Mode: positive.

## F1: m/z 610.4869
311.2945:999[C20H39O2+] 312.2973:208 313.2982:48
Assignment: Tentatively CCCCCCCCCCCCCCCCCC(=O)OCCOCCOCCOCCOCCOCCOCCO or a related isomer (C32H64O9, [M+NH4]+). Class: Fatty Acyls. Estimated probability 0.58. Retention time: 560 s.
Possible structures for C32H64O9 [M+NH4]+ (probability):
CCCCCCCCCCCCCCCCCC(=O)OCCOCCOCCOCCOCCOCCOCCO (0.58)
other (0.42)

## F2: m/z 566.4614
282.2780:77[C18H36NO+] 310.3118:70[C20H40NO+] 311.2951:999[C20H39O2+] 312.2991:154
Assignment: [M+NH4]+ of C30H60O8; probably CCCCCCCCCCCCCCCCCC(=O)OCCOCCOCCOCCOCCOCCO or a near isomer. Class: Fatty Acyls. Estimated probability 0.70. Retention time: 563 s.
Possible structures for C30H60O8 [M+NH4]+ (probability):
CCCCCCCCCCCCCCCCCC(=O)OCCOCCOCCOCCOCCOCCO (0.70)
other (0.30)

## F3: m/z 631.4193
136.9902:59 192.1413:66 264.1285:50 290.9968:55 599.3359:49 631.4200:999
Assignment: Ion formula C32H64KO9+; adduct and structure open. Another ion of the same compound would help confirm this. Retention time: 561 s.

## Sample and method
Acquired on: maXis
Study: Bile Acid Bioreactor Samples
Repository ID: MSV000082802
